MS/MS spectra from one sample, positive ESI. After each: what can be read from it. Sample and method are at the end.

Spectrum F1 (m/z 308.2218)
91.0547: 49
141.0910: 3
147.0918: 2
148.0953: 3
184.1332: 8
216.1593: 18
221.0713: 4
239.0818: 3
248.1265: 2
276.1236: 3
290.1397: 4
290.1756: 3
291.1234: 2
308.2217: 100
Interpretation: Ion C18H30NO3+, likely [M+H]+ of C18H29NO3; structure open. Eluted at 271 s.
Annotated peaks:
91.0547: C7H7+
141.0910: C8H13O2+
184.1332: C10H18NO2+
216.1593: C11H22NO3+ (C7H8 lost)
308.2217: C18H30NO3+ (precursor)

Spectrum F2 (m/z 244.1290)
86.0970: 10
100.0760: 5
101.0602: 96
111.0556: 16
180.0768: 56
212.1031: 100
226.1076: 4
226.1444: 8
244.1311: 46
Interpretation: Ion C10H18N3O4+, likely [M+H]+ of C10H17N3O4; structure open. Eluted at 122 s.
Annotated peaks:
86.0970: C5H12N+
100.0760: C5H10NO+
101.0602: C5H9O2+
111.0556: C5H7N2O+
180.0768: C8H10N3O2+ (C2H8O2 lost)
212.1031: C9H14N3O3+ (CH4O lost)
244.1311: C10H18N3O4+ (precursor)

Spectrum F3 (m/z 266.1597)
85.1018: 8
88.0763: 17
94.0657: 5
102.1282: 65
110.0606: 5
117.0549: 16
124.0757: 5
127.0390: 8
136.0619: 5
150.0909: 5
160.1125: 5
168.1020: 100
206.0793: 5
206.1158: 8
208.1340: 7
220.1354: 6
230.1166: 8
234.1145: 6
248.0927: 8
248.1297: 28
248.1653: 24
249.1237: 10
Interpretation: Ion formula probably C11H24NO6+. The call may need more than this one scan. Eluted at 137 s.
Annotated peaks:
85.1018: C6H13+
117.0549: C5H9O3+
127.0390: C6H7O3+
150.0909: C9H12NO+
168.1020: C9H14NO2+ (C2H10O4 lost)

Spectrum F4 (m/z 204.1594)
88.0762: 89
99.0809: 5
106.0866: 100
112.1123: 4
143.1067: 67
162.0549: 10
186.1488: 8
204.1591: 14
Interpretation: Tentatively N,N-bis(2-hydroxyethyl)hexanamide, CCCCCC(=O)N(CCO)CCO (C10H21NO3, [M+H]+). Class: Fatty Acyls. Eluted at 255 s.
Annotated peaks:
88.0762: C4H10NO+
99.0809: C6H11O+
106.0866: C4H12NO2+ (C6H10O lost)
112.1123: C7H14N+ (C3H8O3 lost)
143.1067: C8H15O2+ (C2H7NO lost)
186.1488: C10H20NO2+ (H2O lost)
204.1591: C10H22NO3+ (precursor)
Structure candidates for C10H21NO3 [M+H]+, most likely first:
N,N-bis(2-hydroxyethyl)hexanamide, CCCCCC(=O)N(CCO)CCO, p=52%
other, p=48%

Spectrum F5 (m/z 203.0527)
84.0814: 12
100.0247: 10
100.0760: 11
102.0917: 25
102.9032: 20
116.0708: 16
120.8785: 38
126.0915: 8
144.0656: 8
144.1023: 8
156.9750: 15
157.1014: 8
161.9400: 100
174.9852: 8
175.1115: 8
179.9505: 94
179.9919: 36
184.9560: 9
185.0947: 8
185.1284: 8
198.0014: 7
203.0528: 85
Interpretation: Not annotated. Eluted at 44 s.

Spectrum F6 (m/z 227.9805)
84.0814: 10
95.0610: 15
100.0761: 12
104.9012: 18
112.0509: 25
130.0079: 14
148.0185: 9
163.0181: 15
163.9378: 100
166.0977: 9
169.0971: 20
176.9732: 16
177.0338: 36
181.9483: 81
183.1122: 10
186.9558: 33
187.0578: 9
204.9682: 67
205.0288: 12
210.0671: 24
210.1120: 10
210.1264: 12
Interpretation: No annotation. Eluted at 38 s.

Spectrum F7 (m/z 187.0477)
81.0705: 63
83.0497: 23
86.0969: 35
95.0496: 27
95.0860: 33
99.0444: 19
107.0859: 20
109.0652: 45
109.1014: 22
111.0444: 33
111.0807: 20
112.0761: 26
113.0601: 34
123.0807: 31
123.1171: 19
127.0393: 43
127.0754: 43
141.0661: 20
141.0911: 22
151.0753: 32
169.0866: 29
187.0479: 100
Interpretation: The ion is C8H8N2NaO2+. This ion alone may not settle the call. Some main peaks are unassigned, so the spectrum may be mixed. Eluted at 157 s.

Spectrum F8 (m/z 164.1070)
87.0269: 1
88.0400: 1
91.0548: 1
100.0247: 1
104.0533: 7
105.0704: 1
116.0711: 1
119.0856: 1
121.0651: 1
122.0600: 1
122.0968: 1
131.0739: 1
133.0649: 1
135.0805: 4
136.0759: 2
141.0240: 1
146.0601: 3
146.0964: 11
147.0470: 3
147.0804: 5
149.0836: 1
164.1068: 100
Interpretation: Ion C10H14NO+, likely [M+H]+ of C10H13NO; structure open. Eluted at 94 s.
Annotated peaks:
91.0548: C7H7+ (C3H7NO lost)
105.0704: C8H9+ (C2H5NO lost)
119.0856: C9H11+ (CH3NO lost)
121.0651: C8H9O+ (C2H5N lost)
122.0600: C7H8NO+ (C3H6 lost)
122.0968: C8H12N+ (C2H2O lost)
133.0649: C9H9O+ (CH5N lost)
136.0759: C8H10NO+ (C2H4 lost)
146.0964: C10H12N+ (H2O lost)
147.0804: C10H11O+ (NH3 lost)
164.1068: C10H14NO+ (precursor)
Structure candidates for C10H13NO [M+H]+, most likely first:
Methcathinone, CNC(C)C(=O)c1ccccc1, p=18%
other, p=82%

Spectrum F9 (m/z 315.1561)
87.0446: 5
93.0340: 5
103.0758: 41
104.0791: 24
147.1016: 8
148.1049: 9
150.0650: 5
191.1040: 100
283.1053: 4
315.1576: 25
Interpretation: Ion C15H19N6O2+, likely [M+H]+ of C15H18N6O2; structure open. This scan alone may not settle the call. Eluted at 267 s.
Annotated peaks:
87.0446: C4H7O2+
93.0340: C6H5O+
103.0758: C5H11O2+
191.1040: C8H11N6+
315.1576: C15H19N6O2+ (precursor)
Structure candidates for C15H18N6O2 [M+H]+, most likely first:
COC(=O)C1C=CC(n2cnc3c(NC4CC4)nc(N)nc32)C1 (in silico), p=13%
other, p=87%

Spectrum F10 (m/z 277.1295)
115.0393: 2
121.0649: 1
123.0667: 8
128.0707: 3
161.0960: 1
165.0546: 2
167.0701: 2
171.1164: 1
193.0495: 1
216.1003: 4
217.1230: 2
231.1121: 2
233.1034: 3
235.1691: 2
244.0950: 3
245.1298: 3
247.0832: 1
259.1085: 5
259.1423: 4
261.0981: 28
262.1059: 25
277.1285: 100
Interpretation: Tentatively 4-Desmethyltrimethoprim, COc1cc(Cc2cnc(N)nc2N)cc(OC)c1O or a related isomer (C13H16N4O3, [M+H]+). Class: Phenols. Eluted at 171 s.
Annotated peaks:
115.0393: C5H7O3+
121.0649: C8H9O+
123.0667: C5H7N4+
128.0707: C6H10NO2+
161.0960: C11H13O+
165.0546: C9H9O3+
167.0701: C9H11O3+
216.1003: C11H12N4O+•
233.1034: C11H13N4O2+ (C2H4O lost)
244.0950: C12H12N4O2+•
247.0832: C11H11N4O3+ (C2H6 lost)
261.0981: C12H13N4O3+ (CH4 lost)
262.1059: C12H14N4O3+•
277.1285: C13H17N4O3+ (precursor)
Structure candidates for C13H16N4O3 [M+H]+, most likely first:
4-Desmethyltrimethoprim, COc1cc(Cc2cnc(N)nc2N)cc(OC)c1O, p=7%
3-Desmethyltrimethoprim, COc1cc(Cc2cnc(N)nc2N)cc(O)c1OC, p=7%
other, p=86%

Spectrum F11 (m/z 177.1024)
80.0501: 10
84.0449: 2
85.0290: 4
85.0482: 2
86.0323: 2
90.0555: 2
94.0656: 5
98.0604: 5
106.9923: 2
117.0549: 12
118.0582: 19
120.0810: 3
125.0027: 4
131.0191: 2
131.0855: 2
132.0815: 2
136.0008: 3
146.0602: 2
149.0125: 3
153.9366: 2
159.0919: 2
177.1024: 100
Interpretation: Ion formula probably C10H13N2O+. This scan alone may not settle the call. Eluted at 40 s.

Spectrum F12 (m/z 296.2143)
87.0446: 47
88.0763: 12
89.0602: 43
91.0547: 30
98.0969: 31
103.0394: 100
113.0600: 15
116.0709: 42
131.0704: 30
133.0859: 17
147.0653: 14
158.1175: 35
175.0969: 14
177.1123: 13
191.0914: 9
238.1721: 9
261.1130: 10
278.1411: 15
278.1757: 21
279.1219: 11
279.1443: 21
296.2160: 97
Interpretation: Fragments with one fitting formula: 98.0969 C6H12N+, 91.0547 C7H7+, 89.0602 C4H9O2+. Often a marker: 91.0547 (benzyl or tropylium), 89.0602 (polyethylene glycol unit); isomers are possible. Eluted at 223 s.

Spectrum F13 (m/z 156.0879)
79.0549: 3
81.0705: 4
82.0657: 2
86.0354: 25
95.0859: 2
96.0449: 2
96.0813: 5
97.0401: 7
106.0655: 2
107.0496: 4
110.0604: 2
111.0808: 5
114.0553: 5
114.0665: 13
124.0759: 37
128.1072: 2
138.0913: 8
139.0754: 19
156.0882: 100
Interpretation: The ion is C5H10N5O+. Eluted at 272 s.

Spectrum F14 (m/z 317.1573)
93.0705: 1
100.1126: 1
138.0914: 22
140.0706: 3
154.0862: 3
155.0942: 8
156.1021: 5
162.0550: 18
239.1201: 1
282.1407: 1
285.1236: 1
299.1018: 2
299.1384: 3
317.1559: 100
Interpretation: The ion is C13H26NaO7+. This ion alone may not settle the call. Eluted at 234 s.

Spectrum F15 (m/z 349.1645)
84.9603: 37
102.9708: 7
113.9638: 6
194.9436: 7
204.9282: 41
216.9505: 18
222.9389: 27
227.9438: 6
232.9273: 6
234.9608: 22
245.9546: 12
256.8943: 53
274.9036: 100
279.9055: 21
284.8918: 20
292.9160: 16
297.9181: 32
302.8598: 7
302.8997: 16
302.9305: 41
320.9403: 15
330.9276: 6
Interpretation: The ion is C19H25O6+. This scan alone may not settle the call. Some main peaks are unassigned, so the spectrum may be mixed. Eluted at 33 s.

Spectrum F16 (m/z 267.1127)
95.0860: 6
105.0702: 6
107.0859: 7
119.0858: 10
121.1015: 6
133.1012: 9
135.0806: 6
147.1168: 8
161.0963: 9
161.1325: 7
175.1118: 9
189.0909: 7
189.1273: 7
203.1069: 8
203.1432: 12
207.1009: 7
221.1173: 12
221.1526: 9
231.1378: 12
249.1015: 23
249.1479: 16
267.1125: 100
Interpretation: Neutral losses: H2O to 249.1015. Fragments with one fitting formula: 161.1325 C12H17+, 147.1168 C11H15+, 119.0858 C9H11+, 107.0859 C8H11+, 105.0702 C8H9+, 95.0860 C7H11+. Eluted at 29 s.

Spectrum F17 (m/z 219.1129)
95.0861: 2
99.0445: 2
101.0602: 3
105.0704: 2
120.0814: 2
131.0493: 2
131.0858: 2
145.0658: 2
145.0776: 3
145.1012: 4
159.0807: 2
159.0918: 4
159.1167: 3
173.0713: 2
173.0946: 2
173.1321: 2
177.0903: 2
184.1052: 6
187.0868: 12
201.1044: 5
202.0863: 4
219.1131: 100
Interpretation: Ion C12H15N2O2+, likely [M+H]+ of C12H14N2O2; structure open. Eluted at 188 s.
Annotated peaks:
95.0861: C7H11+
99.0445: C5H7O2+
101.0602: C5H9O2+
105.0704: C8H9+
120.0814: C8H10N+ (C4H5NO2 lost)
131.0493: C9H7O+ (C3H8N2O lost)
131.0858: C10H11+ (C2H4N2O2 lost)
145.0658: C10H9O+ (C2H6N2O lost)
159.0807: C11H11O+ (CH4N2O lost)
159.0918: C10H11N2+ (C2H4O2 lost)
173.0713: C10H9N2O+ (C2H6O lost)
177.0903: C11H13O2+ (CH2N2 lost)
187.0868: C11H11N2O+ (CH4O lost)
202.0863: C12H12NO2+ (NH3 lost)
219.1131: C12H15N2O2+ (precursor)

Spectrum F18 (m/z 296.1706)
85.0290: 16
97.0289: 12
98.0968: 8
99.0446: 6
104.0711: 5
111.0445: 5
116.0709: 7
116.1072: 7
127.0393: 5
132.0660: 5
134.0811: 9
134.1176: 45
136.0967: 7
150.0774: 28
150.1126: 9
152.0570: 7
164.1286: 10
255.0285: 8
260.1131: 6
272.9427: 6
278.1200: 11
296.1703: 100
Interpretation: Neutral losses: C5H8O4 to 164.1286, C6H10O4 to 150.1126, C6H10O5 to 134.1176, C6H12O6 to 116.1072. Fragments with one fitting formula: 164.1286 C7H18NO3+, 150.1126 C6H16NO3+, 150.0774 C6H8N5+, 136.0967 C5H14NO3+, 134.1176 C6H16NO2+, 134.0811 C5H12NO3+, 132.0660 C5H10NO3+, 116.1072 C6H14NO+, 116.0709 C5H10NO2+, 104.0711 C4H10NO2+, 98.0968 C6H12N+. Eluted at 38 s.

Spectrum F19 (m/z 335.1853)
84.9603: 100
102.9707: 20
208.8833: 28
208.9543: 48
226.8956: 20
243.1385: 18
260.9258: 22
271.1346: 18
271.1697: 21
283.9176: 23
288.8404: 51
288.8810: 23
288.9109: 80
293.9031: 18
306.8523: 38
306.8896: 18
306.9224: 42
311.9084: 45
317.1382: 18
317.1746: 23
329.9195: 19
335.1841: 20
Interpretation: The ion is C19H27O5+. This scan alone may not settle the call. Some main peaks are unassigned, so the spectrum may be mixed. Eluted at 32 s.

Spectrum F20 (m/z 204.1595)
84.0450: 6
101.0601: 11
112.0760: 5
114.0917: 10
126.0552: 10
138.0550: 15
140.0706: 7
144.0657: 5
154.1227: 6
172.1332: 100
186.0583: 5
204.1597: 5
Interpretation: Ion C10H22NO3+, likely [M+H]+ of C10H21NO3; structure open. Eluted at 72 s.
Annotated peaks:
84.0450: C4H6NO+
101.0601: C5H9O2+
112.0760: C6H10NO+ (C4H12O2 lost)
114.0917: C6H12NO+ (C4H10O2 lost)
154.1227: C9H16NO+ (CH6O2 lost)
172.1332: C9H18NO2+ (CH4O lost)
204.1597: C10H22NO3+ (precursor)

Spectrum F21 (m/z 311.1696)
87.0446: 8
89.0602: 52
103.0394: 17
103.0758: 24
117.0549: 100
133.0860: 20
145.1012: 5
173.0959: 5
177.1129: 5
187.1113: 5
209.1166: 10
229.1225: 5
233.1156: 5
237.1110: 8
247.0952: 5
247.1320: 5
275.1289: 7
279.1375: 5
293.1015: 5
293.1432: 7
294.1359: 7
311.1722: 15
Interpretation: Tentatively COC(=O)COCCOCCOCCOCCOCCO or a related isomer (C13H26O8, [M+H]+). Eluted at 229 s.
Annotated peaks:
87.0446: C4H7O2+
89.0602: C4H9O2+
103.0394: C4H7O3+
103.0758: C5H11O2+
117.0549: C5H9O3+
177.1129: C8H17O4+
209.1166: C12H17O3+
311.1722: C13H27O8+ (precursor)
Structure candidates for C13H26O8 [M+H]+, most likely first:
COC(=O)COCCOCCOCCOCCOCCO, p=20%
other, p=80%

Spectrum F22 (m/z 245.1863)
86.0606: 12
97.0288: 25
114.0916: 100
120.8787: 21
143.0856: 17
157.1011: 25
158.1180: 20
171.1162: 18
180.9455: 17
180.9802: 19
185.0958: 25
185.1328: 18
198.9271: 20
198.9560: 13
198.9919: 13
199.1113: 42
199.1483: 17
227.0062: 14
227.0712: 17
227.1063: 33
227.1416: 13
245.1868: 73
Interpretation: Fragments with one fitting formula: 158.1180 C8H16NO2+, 114.0916 C6H12NO+. Eluted at 37 s.

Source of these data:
Source given for the study: environmental samples
Acquired on: Q Exactive
Preparation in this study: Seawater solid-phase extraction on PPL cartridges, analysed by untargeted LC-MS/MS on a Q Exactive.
Material: coastal sea water DOM
Extract: PPL solid-phase extraction
Data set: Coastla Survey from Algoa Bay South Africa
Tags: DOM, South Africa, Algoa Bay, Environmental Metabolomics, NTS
